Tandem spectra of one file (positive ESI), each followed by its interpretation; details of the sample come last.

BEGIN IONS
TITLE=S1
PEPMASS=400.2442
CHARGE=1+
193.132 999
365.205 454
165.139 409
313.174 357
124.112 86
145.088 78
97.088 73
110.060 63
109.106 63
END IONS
By mass alone: 124.112 C8H14N+, 110.060 C6H8NO+. Eluted at 0.2 min.

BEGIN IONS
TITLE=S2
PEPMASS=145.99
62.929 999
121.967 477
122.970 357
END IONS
Reads as inorganic or metal-containing ion. Eluted at 0.2 min.

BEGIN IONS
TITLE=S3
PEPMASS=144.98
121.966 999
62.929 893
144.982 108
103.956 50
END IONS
Reads as inorganic or metal-containing ion. A better scan would help confirm this. Eluted at 0.3 min.

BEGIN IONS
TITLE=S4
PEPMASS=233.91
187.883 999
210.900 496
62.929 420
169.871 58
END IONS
Reads as inorganic or metal-containing ion. Eluted at 0.3 min.

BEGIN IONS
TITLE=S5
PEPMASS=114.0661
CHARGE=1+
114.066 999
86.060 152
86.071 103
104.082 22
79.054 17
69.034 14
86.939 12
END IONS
By mass alone: 86.071 C3H8N3+, 86.060 C4H8NO+, 69.034 C4H5O+. Eluted at 0.3 min.

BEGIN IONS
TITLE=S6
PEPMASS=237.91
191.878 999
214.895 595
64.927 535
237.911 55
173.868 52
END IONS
Reads as inorganic or metal-containing ion. Eluted at 0.3 min.

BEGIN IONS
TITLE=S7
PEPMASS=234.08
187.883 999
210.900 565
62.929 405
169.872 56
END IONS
Reads as inorganic or metal-containing ion. Eluted at 0.3 min.

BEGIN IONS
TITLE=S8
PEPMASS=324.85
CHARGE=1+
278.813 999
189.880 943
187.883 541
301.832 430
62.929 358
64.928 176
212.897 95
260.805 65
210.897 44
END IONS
Reads as inorganic or metal-containing ion. Eluted at 0.3 min.

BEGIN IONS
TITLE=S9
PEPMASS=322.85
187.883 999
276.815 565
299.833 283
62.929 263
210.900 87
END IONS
Reads as inorganic or metal-containing ion. Eluted at 0.3 min.

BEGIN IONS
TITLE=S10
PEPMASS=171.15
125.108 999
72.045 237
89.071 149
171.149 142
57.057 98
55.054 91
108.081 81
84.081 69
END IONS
By mass alone: 89.071 C3H9N2O+, 84.081 C5H10N+, 72.045 C3H6NO+, 55.054 C4H7+. Eluted at 0.4 min.

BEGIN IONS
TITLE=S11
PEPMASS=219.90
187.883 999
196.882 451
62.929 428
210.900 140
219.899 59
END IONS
Reads as inorganic or metal-containing ion. Eluted at 0.4 min.

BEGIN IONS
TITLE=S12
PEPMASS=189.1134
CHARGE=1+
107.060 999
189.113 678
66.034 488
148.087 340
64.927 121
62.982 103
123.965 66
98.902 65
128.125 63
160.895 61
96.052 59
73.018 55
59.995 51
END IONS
By mass alone: 148.087 C8H10N3+, 107.060 C6H7N2+, 66.034 C4H4N+. Eluted at 0.4 min.

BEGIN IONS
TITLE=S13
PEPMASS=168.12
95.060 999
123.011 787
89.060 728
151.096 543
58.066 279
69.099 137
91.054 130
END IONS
Not annotated. Eluted at 0.4 min.

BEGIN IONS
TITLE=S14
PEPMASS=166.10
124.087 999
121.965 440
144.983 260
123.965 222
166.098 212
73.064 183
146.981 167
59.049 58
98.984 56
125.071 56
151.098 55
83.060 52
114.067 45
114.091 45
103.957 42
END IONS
By mass alone: 73.064 C4H9O+, 59.049 C3H7O+. Eluted at 0.4 min.

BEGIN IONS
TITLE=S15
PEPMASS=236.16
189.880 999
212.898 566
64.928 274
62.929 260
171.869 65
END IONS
Reads as inorganic or metal-containing ion. Eluted at 0.5 min.

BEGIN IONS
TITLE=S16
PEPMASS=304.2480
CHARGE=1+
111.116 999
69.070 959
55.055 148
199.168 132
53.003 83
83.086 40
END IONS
By mass alone: 111.116 C8H15+, 69.070 C5H9+. Eluted at 0.5 min.

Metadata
Species: Homo sapiens
Instrument: Q Exactive
Material: urine
Smoking: NonSmoker
Extract: chloroform/methanol/water (1:3:1)
Clinical group: resistant hypertension patients
Method: pHILIC, Q Exactive, positive mode MS/MS
Study: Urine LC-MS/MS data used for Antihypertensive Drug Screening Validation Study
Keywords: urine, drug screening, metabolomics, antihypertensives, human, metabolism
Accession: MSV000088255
